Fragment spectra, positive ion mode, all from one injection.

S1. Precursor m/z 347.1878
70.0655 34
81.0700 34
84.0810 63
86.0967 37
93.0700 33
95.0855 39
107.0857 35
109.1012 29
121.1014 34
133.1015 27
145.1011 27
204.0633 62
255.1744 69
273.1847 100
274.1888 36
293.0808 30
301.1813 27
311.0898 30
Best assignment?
Precursor loses CH2O2 to 301.1813. Low-mass fragments fit 145.1011 C11H13+, 109.1012 C8H13+, 107.0857 C8H11+, 95.0855 C7H11+, 93.0700 C7H9+, 86.0967 C5H12N+, 84.0810 C5H10N+, 81.0700 C6H9+, 70.0655 C4H8N+. Commonly read as 86.0967 (leucine or isoleucine immonium), 84.0810 (lysine or pipecolate immonium), 70.0655 (proline immonium), though other structures fit. Tentative formulas, best first: C19H28N2O2P+ (76% of fragment height). If right, neutral C19H27N2O2P, [M+H]+. Elutes at 2.6 min.

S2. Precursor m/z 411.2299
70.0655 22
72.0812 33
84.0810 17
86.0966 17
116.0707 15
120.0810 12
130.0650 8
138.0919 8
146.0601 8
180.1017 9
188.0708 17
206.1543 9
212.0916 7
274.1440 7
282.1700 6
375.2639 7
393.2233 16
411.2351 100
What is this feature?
Low-mass fragments fit 138.0919 C8H12NO+, 130.0650 C9H8N+, 120.0810 C8H10N+, 116.0707 C5H10NO2+, 86.0966 C5H12N+, 84.0810 C5H10N+, 72.0812 C4H10N+, 70.0655 C4H8N+. Commonly read as 130.0650 (indole methylene), 120.0810 (phenylalanine immonium), 86.0966 (leucine or isoleucine immonium), though other structures fit. Tentative formulas, best first: C21H35N2O4S+ (92% of fragment height). Elutes at 2.6 min.

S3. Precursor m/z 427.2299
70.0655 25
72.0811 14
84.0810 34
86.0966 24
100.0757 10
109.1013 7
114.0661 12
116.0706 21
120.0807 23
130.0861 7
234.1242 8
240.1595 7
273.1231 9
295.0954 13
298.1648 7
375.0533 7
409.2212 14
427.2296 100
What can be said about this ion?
Precursor loses H2O to 409.2212. Low-mass fragments fit 120.0807 C8H10N+, 116.0706 C5H10NO2+, 109.1013 C8H13+, 86.0966 C5H12N+, 84.0810 C5H10N+, 72.0811 C4H10N+, 70.0655 C4H8N+. Commonly read as 120.0807 (phenylalanine immonium), 86.0966 (leucine or isoleucine immonium), 84.0810 (lysine or pipecolate immonium), though other structures fit. Elutes at 2.6 min.

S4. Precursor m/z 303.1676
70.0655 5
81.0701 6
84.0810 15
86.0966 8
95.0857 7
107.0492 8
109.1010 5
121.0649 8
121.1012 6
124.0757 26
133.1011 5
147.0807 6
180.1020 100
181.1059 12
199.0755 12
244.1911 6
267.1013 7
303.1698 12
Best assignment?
Low-mass fragments fit 95.0857 C7H11+, 86.0966 C5H12N+, 84.0810 C5H10N+, 81.0701 C6H9+, 70.0655 C4H8N+. Commonly read as 84.0810 (lysine or pipecolate immonium), though other structures fit. Tentative formulas, best first: C10H28N2O6P+ (92% of fragment height). Elutes at 2.6 min.

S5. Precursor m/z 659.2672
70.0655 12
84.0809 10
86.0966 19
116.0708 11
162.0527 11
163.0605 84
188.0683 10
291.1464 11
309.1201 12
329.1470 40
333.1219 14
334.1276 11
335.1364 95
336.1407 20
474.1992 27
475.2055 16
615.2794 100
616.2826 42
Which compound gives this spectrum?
Precursor loses CO2 to 615.2794. Low-mass fragments fit 116.0708 C5H10NO2+, 86.0966 C5H12N+, 84.0809 C5H10N+, 70.0655 C4H8N+. Commonly read as 86.0966 (leucine or isoleucine immonium), though other structures fit. Elutes at 2.6 min.

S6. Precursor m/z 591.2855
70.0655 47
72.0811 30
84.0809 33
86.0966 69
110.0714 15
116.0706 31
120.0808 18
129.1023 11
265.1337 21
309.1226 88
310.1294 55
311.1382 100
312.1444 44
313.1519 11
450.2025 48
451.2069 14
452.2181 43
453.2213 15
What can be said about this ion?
Low-mass fragments fit 120.0808 C8H10N+, 116.0706 C5H10NO2+, 86.0966 C5H12N+, 84.0809 C5H10N+, 72.0811 C4H10N+, 70.0655 C4H8N+. Commonly read as 120.0808 (phenylalanine immonium), 86.0966 (leucine or isoleucine immonium), 84.0809 (lysine or pipecolate immonium), though other structures fit. Elutes at 2.6 min.

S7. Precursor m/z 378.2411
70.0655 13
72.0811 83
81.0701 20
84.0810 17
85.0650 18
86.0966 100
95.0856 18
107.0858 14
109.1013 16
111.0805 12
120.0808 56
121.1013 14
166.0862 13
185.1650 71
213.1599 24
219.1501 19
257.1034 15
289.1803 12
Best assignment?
[M+H]+ of C20H31N3O4; a weak lead is Val-Phe-Ile, CCC(C)C(NC(=O)C(Cc1ccccc1)NC(=O)C(N)C(C)C)C(=O)O or something close to it. Likely class: Polypeptides. (p = 0.52). Elutes at 2.6 min.
Peak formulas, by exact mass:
m/z 70.0655 C4H8N+
m/z 72.0811 C4H10N+
m/z 81.0701 C6H9+
m/z 84.0810 C5H10N+
m/z 85.0650 C5H9O+
m/z 86.0966 C5H12N+
m/z 95.0856 C7H11+
m/z 107.0858 C8H11+
m/z 109.1013 C8H13+
m/z 111.0805 C7H11O+
m/z 120.0808 C8H10N+
m/z 166.0862 C9H12NO2+
m/z 185.1650 C10H21N2O+
m/z 213.1599 C11H21N2O2+
m/z 219.1501 C13H19N2O+
m/z 289.1803 C18H25O3+ loss of C2H7N3O

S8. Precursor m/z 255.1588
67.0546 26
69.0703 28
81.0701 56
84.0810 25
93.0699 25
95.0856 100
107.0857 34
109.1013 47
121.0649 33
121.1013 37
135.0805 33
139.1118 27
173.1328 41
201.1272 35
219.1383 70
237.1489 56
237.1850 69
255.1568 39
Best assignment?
Precursor loses H2O to 237.1489, 2 H2O to 219.1383, 3 H2O to 201.1272, C6H10O4 to 109.1013. Low-mass fragments fit 109.1013 C8H13+, 107.0857 C8H11+, 95.0856 C7H11+, 93.0699 C7H9+, 84.0810 C5H10N+, 81.0701 C6H9+, 69.0703 C5H9+, 67.0546 C5H7+. Commonly read as 84.0810 (lysine or pipecolate immonium), though other structures fit. Elutes at 2.6 min.

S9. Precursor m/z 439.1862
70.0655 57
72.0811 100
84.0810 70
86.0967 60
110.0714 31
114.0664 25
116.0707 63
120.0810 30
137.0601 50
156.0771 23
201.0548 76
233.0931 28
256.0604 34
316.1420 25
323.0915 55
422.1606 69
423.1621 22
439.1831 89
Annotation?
Ion C24H27N2O6+, likely [M+H]+ of C24H26N2O6; structure open. This scan alone may not settle the call. (p = 0.81). Elutes at 2.6 min.
Peak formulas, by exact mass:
m/z 70.0655 C4H8N+
m/z 72.0811 C4H10N+
m/z 84.0810 C5H10N+
m/z 86.0967 C5H12N+
m/z 116.0707 C5H10NO2+
m/z 120.0810 C8H10N+
m/z 137.0601 C8H9O2+
m/z 201.0548 C12H9O3+
m/z 233.0931 C12H13N2O3+
m/z 256.0604 C14H10NO4+
m/z 316.1420 C17H20N2O4+•
m/z 323.0915 C19H15O5+
m/z 422.1606 C24H24NO6+ loss of NH3
m/z 439.1831 C24H27N2O6+ precursor

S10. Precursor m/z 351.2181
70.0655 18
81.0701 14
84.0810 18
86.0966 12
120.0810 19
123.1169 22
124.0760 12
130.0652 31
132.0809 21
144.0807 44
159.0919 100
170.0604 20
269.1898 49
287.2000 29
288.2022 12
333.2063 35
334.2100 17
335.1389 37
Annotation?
Precursor loses H2O to 333.2063. Tentative formulas, best first: C21H27N4O+ (86% of fragment height). If right, neutral C21H26N4O, [M+H]+. Assuming C21H27N4O+: peaks explained: 333.2063 C21H25N4+, 269.1898 C19H25O+, 170.0604 C11H8NO+, 159.0919 C10H11N2+, 144.0807 C10H10N+, 132.0809 C9H10N+, 130.0652 C9H8N+, 124.0760 C7H10NO+, 123.1169 C9H15+, 120.0810 C8H10N+, 86.0966 C5H12N+, 84.0810 C5H10N+, 81.0701 C6H9+, 70.0655 C4H8N+. Elutes at 2.6 min.

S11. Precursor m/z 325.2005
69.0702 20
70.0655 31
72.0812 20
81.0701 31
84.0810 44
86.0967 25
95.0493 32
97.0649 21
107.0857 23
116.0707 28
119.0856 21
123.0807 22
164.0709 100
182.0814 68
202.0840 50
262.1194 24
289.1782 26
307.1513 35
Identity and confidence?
Precursor loses 2 H2O to 289.1782. Low-mass fragments fit 119.0856 C9H11+, 116.0707 C5H10NO2+, 107.0857 C8H11+, 86.0967 C5H12N+, 84.0810 C5H10N+, 81.0701 C6H9+, 72.0812 C4H10N+, 70.0655 C4H8N+, 69.0702 C5H9+. Commonly read as 86.0967 (leucine or isoleucine immonium), 84.0810 (lysine or pipecolate immonium), 70.0655 (proline immonium), though other structures fit. Elutes at 2.7 min.

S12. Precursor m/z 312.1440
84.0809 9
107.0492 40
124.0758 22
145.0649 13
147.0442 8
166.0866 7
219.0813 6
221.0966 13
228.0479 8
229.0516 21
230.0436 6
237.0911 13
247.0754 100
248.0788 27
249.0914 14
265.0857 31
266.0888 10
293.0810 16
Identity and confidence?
Likely metal adduct ion. (p = 0.59). Elutes at 2.7 min.

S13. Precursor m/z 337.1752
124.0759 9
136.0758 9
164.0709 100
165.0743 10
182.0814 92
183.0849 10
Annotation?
Ion C17H25N2O5+, likely [M+H]+ of C17H24N2O5; structure open. This scan alone may not settle the call. (p = 0.80). Elutes at 2.7 min.
Peak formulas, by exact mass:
m/z 124.0759 C7H10NO+
m/z 136.0758 C8H10NO+
m/z 164.0709 C9H10NO2+
m/z 182.0814 C9H12NO3+

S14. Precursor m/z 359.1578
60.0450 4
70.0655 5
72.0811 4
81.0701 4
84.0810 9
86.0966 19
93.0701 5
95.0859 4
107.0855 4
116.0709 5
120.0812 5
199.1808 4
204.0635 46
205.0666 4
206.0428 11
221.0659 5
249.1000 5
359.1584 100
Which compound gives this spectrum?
Ion C17H24N2NaO5+, likely [M+Na]+ of C17H24N2O5; structure open. This scan alone may not settle the call. (p = 0.73). Elutes at 2.7 min.
Peak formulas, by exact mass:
m/z 60.0450 C2H6NO+
m/z 70.0655 C4H8N+
m/z 72.0811 C4H10N+
m/z 81.0701 C6H9+
m/z 84.0810 C5H10N+
m/z 86.0966 C5H12N+
m/z 93.0701 C7H9+
m/z 95.0859 C7H11+
m/z 107.0855 C8H11+
m/z 116.0709 C5H10NO2+
m/z 120.0812 C8H10N+
m/z 204.0635 C9H11NNaO3+
m/z 206.0428 C8H9NNaO4+
m/z 221.0659 C9H12NNaO4+•
m/z 359.1584 C17H24N2NaO5+ precursor

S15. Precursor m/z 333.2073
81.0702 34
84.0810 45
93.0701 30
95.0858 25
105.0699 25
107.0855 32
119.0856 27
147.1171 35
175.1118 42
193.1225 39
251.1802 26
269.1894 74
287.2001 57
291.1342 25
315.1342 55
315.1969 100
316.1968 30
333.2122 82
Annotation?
Precursor loses H2O to 315.1969. Low-mass fragments fit 147.1171 C11H15+, 119.0856 C9H11+, 107.0855 C8H11+, 105.0699 C8H9+, 95.0858 C7H11+, 93.0701 C7H9+, 84.0810 C5H10N+, 81.0702 C6H9+. Commonly read as 84.0810 (lysine or pipecolate immonium), though other structures fit. Elutes at 2.7 min.

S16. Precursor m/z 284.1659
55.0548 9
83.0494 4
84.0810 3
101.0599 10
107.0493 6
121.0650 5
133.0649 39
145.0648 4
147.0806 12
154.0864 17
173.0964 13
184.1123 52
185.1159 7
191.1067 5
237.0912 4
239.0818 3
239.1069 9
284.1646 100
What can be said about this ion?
Tentative composition C18H22NO2+. (p = 0.76). Elutes at 2.7 min.
Peak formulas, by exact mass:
m/z 55.0548 C4H7+
m/z 83.0494 C5H7O+
m/z 101.0599 C5H9O2+
m/z 107.0493 C7H7O+
m/z 121.0650 C8H9O+
m/z 133.0649 C9H9O+
m/z 145.0648 C10H9O+
m/z 147.0806 C10H11O+
m/z 154.0864 C8H12NO2+
m/z 173.0964 C12H13O+
m/z 184.1123 C13H14N+
m/z 191.1067 C12H15O2+ loss of C6H7N
m/z 239.1069 C16H15O2+ loss of C2H7N
m/z 284.1646 C18H22NO2+ precursor

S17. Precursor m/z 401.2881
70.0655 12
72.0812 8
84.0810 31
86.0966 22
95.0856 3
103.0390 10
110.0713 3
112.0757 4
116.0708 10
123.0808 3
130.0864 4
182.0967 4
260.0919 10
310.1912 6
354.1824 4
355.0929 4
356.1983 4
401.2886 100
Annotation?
Low-mass fragments fit 116.0708 C5H10NO2+, 103.0390 C4H7O3+, 95.0856 C7H11+, 86.0966 C5H12N+, 84.0810 C5H10N+, 72.0812 C4H10N+, 70.0655 C4H8N+. Commonly read as 86.0966 (leucine or isoleucine immonium), 84.0810 (lysine or pipecolate immonium), 70.0655 (proline immonium), though other structures fit. Elutes at 2.7 min.

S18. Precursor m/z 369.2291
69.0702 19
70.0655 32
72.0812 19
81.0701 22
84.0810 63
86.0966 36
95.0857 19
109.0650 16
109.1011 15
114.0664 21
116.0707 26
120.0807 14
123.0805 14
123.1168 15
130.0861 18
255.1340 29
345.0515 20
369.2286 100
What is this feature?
Tentative formulas, best first: C21H29N4O2+ (89% of fragment height). If right, neutral C21H28N4O2, [M+H]+. Assuming C21H29N4O2+: main product ions: 130.0861 C6H12NO2+, 123.1168 C9H15+, 123.0805 C8H11O+, 120.0807 C8H10N+, 116.0707 C5H10NO2+, 114.0664 C4H8N3O+, 109.1011 C8H13+, 109.0650 C7H9O+, 95.0857 C7H11+, 86.0966 C5H12N+, 84.0810 C5H10N+, 81.0701 C6H9+, 72.0812 C4H10N+, 70.0655 C4H8N+, 69.0702 C5H9+. Elutes at 2.7 min.

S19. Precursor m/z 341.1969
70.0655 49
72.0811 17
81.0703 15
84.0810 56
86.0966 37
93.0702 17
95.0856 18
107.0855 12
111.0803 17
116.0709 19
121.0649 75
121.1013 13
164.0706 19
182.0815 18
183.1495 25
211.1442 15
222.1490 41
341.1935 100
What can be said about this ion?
Low-mass fragments fit 116.0709 C5H10NO2+, 107.0855 C8H11+, 95.0856 C7H11+, 93.0702 C7H9+, 86.0966 C5H12N+, 84.0810 C5H10N+, 81.0703 C6H9+, 72.0811 C4H10N+, 70.0655 C4H8N+. Commonly read as 86.0966 (leucine or isoleucine immonium), 84.0810 (lysine or pipecolate immonium), 70.0655 (proline immonium), though other structures fit. Tentative formulas, best first: C19H25N4O2+ (96% of fragment height). Elutes at 2.7 min.

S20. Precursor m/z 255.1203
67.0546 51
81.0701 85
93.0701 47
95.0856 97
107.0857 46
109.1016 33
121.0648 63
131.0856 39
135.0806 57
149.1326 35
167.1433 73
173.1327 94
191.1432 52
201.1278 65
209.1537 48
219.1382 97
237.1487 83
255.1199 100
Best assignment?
Low-mass fragments fit 131.0856 C10H11+, 109.1016 C8H13+, 95.0856 C7H11+, 93.0701 C7H9+, 81.0701 C6H9+, 67.0546 C5H7+. Elutes at 2.7 min.

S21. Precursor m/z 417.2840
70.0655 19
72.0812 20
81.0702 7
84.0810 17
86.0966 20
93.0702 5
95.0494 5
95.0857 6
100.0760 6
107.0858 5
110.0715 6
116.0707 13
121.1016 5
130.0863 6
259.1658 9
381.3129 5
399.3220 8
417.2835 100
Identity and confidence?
Low-mass fragments fit 116.0707 C5H10NO2+, 107.0858 C8H11+, 95.0857 C7H11+, 93.0702 C7H9+, 86.0966 C5H12N+, 84.0810 C5H10N+, 81.0702 C6H9+, 72.0812 C4H10N+, 70.0655 C4H8N+. Commonly read as 86.0966 (leucine or isoleucine immonium), 84.0810 (lysine or pipecolate immonium), 70.0655 (proline immonium), though other structures fit. Elutes at 2.7 min.

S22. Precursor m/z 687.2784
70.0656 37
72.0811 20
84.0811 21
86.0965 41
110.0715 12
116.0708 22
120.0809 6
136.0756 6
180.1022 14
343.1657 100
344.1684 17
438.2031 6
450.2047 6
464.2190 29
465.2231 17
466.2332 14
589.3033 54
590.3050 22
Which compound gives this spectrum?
Precursor loses H3PO4 to 589.3033. Low-mass fragments fit 120.0809 C8H10N+, 116.0708 C5H10NO2+, 86.0965 C5H12N+, 84.0811 C5H10N+, 72.0811 C4H10N+, 70.0656 C4H8N+. Commonly read as 86.0965 (leucine or isoleucine immonium), 84.0811 (lysine or pipecolate immonium), 70.0656 (proline immonium), though other structures fit. Elutes at 2.7 min.

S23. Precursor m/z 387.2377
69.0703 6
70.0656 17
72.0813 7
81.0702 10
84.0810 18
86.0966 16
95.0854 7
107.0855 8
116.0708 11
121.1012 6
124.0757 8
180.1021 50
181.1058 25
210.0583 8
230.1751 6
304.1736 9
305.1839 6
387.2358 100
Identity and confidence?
Low-mass fragments fit 116.0708 C5H10NO2+, 107.0855 C8H11+, 95.0854 C7H11+, 86.0966 C5H12N+, 84.0810 C5H10N+, 81.0702 C6H9+, 72.0813 C4H10N+, 70.0656 C4H8N+, 69.0703 C5H9+. Commonly read as 86.0966 (leucine or isoleucine immonium), 84.0810 (lysine or pipecolate immonium), 70.0656 (proline immonium), though other structures fit. Elutes at 2.7 min.

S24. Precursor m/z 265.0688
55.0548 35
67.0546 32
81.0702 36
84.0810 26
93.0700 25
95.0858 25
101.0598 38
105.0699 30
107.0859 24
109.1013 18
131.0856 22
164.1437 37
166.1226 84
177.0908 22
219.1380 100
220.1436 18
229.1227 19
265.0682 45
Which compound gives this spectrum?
Tentative composition C12H10N4NaO2+. Another ion of the same compound would help confirm this. Elutes at 2.7 min.

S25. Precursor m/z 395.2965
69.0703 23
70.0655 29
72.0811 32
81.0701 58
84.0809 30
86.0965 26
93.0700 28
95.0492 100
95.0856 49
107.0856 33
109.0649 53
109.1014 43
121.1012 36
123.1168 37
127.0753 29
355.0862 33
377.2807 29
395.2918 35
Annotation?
Low-mass fragments fit 123.1168 C9H15+, 109.1014 C8H13+, 107.0856 C8H11+, 95.0856 C7H11+, 93.0700 C7H9+, 86.0965 C5H12N+, 84.0809 C5H10N+, 81.0701 C6H9+, 72.0811 C4H10N+, 70.0655 C4H8N+, 69.0703 C5H9+. Commonly read as 86.0965 (leucine or isoleucine immonium), 84.0809 (lysine or pipecolate immonium), 70.0655 (proline immonium), though other structures fit. Elutes at 2.7 min.

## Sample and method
Organism or sample type: Mus musculus
MS platform: Q Exactive
Study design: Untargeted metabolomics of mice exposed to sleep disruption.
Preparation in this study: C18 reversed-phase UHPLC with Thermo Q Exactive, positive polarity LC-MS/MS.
Strain: C57BL/6N
Method: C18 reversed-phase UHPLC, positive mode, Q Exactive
Treatment: sleep disruption (group not specified)
Data set: ONR MouseStudy
Repository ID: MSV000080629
